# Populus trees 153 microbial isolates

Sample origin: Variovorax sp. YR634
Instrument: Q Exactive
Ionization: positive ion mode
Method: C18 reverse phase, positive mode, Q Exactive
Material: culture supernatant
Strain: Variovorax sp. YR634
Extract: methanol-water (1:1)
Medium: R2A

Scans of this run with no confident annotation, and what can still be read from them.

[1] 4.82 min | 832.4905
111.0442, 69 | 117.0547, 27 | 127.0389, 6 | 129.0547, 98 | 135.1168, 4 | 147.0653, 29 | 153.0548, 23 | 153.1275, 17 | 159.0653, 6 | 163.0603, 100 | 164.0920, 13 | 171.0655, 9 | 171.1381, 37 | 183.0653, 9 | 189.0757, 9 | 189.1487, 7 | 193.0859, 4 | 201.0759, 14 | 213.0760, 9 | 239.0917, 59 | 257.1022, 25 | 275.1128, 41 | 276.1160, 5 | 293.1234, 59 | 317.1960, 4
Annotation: Ion C38H74NO18+, likely [M+NH4]+ of C38H70O18; structure open. (p = 0.79).
Peak assignments: m/z 111.0442 C6H7O2+; m/z 117.0547 C5H9O3+; m/z 127.0389 C6H7O3+; m/z 129.0547 C6H9O3+; m/z 135.1168 C10H15+; m/z 147.0653 C6H11O4+; m/z 153.0548 C8H9O3+; m/z 153.1275 C10H17O+; m/z 159.0653 C7H11O4+; m/z 163.0603 C6H11O5+; m/z 164.0920 C6H14NO4+; m/z 171.0655 C8H11O4+; m/z 171.1381 C10H19O2+; m/z 183.0653 C9H11O4+; m/z 189.0757 C8H13O5+; m/z 189.1487 C10H21O3+; m/z 193.0859 C11H13O3+; m/z 201.0759 C9H13O5+; m/z 213.0760 C10H13O5+; m/z 239.0917 C12H15O5+; m/z 257.1022 C12H17O6+; m/z 275.1128 C12H19O7+; m/z 293.1234 C12H21O8+; m/z 317.1960 C16H29O6+

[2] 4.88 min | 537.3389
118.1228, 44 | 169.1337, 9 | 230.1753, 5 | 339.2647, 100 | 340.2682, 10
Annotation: Small ions: 169.1337 C9H17N2O+, 118.1228 C6H16NO+.

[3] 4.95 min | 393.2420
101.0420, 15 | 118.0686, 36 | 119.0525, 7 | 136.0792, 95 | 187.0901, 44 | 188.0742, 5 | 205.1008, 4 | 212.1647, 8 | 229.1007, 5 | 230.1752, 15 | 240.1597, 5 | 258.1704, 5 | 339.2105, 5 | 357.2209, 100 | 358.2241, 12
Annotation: Precursor loses 2 H2O to 357.2209. Candidate ion formulas, none certain: C18H37N2O5S+ (87% of fragment height).

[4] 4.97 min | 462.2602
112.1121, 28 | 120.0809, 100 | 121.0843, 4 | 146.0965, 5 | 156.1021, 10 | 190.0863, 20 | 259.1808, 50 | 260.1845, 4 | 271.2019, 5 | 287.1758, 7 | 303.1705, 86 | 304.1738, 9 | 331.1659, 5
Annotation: Ion C24H36N3O6+, likely [M+H]+ of C24H35N3O6; structure open. (p = 0.87).
Peak assignments: m/z 112.1121 C7H14N+; m/z 120.0809 C8H10N+; m/z 146.0965 C10H12N+; m/z 156.1021 C8H14NO2+; m/z 190.0863 C11H12NO2+; m/z 259.1808 C16H23N2O+; m/z 271.2019 C14H27N2O3+; m/z 287.1758 C17H23N2O2+; m/z 303.1705 C17H23N2O3+; m/z 331.1659 C18H23N2O4+

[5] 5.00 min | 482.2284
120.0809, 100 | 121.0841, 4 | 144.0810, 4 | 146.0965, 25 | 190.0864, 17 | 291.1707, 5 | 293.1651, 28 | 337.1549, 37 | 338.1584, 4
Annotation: Ion C26H32N3O6+, likely [M+H]+ of C26H31N3O6; structure open. (p = 0.87).
Peak assignments: m/z 120.0809 C8H10N+; m/z 144.0810 C10H10N+; m/z 146.0965 C10H12N+; m/z 190.0864 C11H12NO2+; m/z 291.1707 C16H23N2O3+; m/z 293.1651 C19H21N2O+; m/z 337.1549 C20H21N2O3+

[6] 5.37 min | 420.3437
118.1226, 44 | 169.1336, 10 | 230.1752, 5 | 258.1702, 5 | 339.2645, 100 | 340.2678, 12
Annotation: Candidate ion formulas, none certain: C21H46N3O5+ (83% of fragment height). If right, neutral C21H45N3O5, [M+H]+. Under C21H46N3O5+: assigned ions: 339.2645 C19H35N2O3+, 230.1752 C12H24NO3+, 169.1336 C9H17N2O+, 118.1226 C6H16NO+.

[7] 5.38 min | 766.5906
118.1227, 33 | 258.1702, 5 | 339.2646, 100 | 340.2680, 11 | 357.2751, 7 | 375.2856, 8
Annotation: Best ion formula, uncertain: C38H80N5O10+. Another ion of the same compound would help confirm this. (p = 0.85).
Peak assignments: m/z 118.1227 C6H16NO+; m/z 258.1702 C13H24NO4+; m/z 339.2646 C19H35N2O3+; m/z 357.2751 C19H37N2O4+; m/z 375.2856 C19H39N2O5+

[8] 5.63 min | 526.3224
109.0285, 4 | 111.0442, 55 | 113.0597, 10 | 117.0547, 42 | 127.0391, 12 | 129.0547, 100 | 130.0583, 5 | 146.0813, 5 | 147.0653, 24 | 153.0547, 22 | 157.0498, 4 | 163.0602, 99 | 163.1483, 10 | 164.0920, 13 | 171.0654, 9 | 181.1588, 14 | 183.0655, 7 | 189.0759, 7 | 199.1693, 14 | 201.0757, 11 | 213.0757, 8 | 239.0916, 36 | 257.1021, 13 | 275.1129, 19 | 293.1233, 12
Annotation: Best ion formula, uncertain: C24H48NO11+. (p = 0.60).
Ranked candidates for C24H44O11 [M+NH4]+: OCC1OC(OC2C(CO)OC(OCCCCCCC3CCCCC3)C(O)C2O)C(O)C(O)C1O (0.37); none of these (0.63)
Peak assignments: m/z 109.0285 C6H5O2+; m/z 111.0442 C6H7O2+; m/z 113.0597 C6H9O2+; m/z 117.0547 C5H9O3+; m/z 127.0391 C6H7O3+; m/z 129.0547 C6H9O3+; m/z 147.0653 C6H11O4+; m/z 153.0547 C8H9O3+; m/z 157.0498 C7H9O4+; m/z 163.0602 C6H11O5+; m/z 163.1483 C12H19+; m/z 164.0920 C6H14NO4+; m/z 171.0654 C8H11O4+; m/z 181.1588 C12H21O+; m/z 183.0655 C9H11O4+; m/z 189.0759 C8H13O5+; m/z 199.1693 C12H23O2+; m/z 201.0757 C9H13O5+; m/z 213.0757 C10H13O5+; m/z 239.0916 C12H15O5+; m/z 257.1021 C12H17O6+; m/z 275.1129 C12H19O7+; m/z 293.1233 C12H21O8+

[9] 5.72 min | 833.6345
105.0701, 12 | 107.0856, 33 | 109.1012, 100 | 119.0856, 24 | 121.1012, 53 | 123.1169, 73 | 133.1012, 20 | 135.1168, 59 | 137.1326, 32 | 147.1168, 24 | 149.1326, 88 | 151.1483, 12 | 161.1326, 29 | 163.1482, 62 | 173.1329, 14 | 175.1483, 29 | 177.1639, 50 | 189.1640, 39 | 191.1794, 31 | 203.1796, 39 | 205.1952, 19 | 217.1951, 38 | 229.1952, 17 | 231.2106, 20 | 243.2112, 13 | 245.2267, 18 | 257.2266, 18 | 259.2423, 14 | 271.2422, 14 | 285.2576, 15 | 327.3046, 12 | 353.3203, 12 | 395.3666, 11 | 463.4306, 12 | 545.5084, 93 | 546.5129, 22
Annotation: Small ions: 173.1329 C13H17+, 163.1482 C12H19+, 161.1326 C12H17+, 151.1483 C11H19+, 149.1326 C11H17+, 147.1168 C11H15+, 137.1326 C10H17+, 135.1168 C10H15+, 133.1012 C10H13+, 123.1169 C9H15+, 121.1012 C9H13+, 119.0856 C9H11+, 109.1012 C8H13+, 107.0856 C8H11+, 105.0701 C8H9+.

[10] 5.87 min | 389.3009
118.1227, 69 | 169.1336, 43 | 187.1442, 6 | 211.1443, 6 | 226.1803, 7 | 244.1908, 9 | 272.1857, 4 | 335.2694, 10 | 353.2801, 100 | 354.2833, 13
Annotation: Best ion formula, uncertain: C20H41N2O5+. A better scan would help confirm this. (p = 0.52).
Peak assignments: m/z 118.1227 C6H16NO+; m/z 169.1336 C9H17N2O+; m/z 187.1442 C9H19N2O2+; m/z 211.1443 C11H19N2O2+; m/z 226.1803 C13H24NO2+; m/z 244.1908 C13H26NO3+; m/z 272.1857 C14H26NO4+; m/z 335.2694 C20H35N2O2+ (3 H2O lost); m/z 353.2801 C20H37N2O3+ (2 H2O lost)

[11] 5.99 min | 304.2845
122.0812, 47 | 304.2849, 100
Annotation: [M+H]+ of C17H37NO3; a weak lead is N,N-bis(2-hydroxyethyl)tridecan-1-amine oxide, CCCCCCCCCCCCC[N+]([O-])(CCO)CCO or something close to it. (p = 0.69).
Ranked candidates for C17H37NO3 [M+H]+: N,N-bis(2-hydroxyethyl)tridecan-1-amine oxide, CCCCCCCCCCCCC[N+]([O-])(CCO)CCO (0.69); none of these (0.31)
Peak assignments: m/z 122.0812 C4H12NO3+; m/z 304.2849 precursor

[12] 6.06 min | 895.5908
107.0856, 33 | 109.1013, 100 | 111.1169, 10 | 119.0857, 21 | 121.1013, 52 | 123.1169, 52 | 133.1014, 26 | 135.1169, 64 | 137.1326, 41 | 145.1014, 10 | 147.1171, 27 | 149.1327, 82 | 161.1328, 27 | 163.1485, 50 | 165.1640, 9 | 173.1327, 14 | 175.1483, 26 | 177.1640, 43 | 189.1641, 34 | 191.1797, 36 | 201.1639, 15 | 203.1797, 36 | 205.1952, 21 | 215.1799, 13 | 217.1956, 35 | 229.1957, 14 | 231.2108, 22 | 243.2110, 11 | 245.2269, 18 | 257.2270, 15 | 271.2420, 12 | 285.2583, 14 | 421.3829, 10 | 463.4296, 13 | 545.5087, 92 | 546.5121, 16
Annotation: Small ions: 173.1327 C13H17+, 165.1640 C12H21+, 163.1485 C12H19+, 161.1328 C12H17+, 149.1327 C11H17+, 147.1171 C11H15+, 145.1014 C11H13+, 137.1326 C10H17+, 135.1169 C10H15+, 133.1014 C10H13+, 123.1169 C9H15+, 121.1013 C9H13+, 119.0857 C9H11+, 111.1169 C8H15+, 109.1013 C8H13+, 107.0856 C8H11+.

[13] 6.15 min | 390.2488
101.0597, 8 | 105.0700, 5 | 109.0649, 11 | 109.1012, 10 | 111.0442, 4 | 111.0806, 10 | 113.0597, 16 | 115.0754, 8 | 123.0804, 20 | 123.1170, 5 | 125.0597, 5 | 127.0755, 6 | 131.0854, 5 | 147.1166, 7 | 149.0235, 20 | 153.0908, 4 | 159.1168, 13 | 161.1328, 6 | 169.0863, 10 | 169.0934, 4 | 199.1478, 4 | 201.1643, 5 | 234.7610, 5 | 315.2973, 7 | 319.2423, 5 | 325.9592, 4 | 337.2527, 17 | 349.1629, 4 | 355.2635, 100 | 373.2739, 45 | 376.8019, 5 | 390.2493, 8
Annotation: Best ion formula, uncertain: C19H36NO7+. A better scan would help confirm this. Some main peaks are unassigned, so the spectrum may be mixed.

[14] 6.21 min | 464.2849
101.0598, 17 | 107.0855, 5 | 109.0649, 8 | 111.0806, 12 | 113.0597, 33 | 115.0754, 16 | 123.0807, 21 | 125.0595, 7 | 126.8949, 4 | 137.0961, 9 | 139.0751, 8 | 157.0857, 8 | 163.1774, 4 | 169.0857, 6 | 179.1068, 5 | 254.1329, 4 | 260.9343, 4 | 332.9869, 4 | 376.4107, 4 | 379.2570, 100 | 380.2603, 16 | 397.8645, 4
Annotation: Composition C22H42NO9+; not identified further. A better scan would help confirm this. (p = 0.92).
Peak assignments: m/z 101.0598 C5H9O2+; m/z 107.0855 C8H11+; m/z 109.0649 C7H9O+; m/z 111.0806 C7H11O+; m/z 113.0597 C6H9O2+; m/z 115.0754 C6H11O2+; m/z 123.0807 C8H11O+; m/z 125.0595 C7H9O2+; m/z 137.0961 C9H13O+; m/z 139.0751 C8H11O2+; m/z 157.0857 C8H13O3+; m/z 169.0857 C9H13O3+; m/z 179.1068 C11H15O2+

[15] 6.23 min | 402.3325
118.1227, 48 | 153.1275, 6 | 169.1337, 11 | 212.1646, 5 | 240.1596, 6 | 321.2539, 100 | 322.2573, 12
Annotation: Small ions: 169.1337 C9H17N2O+, 153.1275 C10H17O+, 118.1227 C6H16NO+. Candidate ion formulas, none certain: C21H44N3O4+ (78% of fragment height).
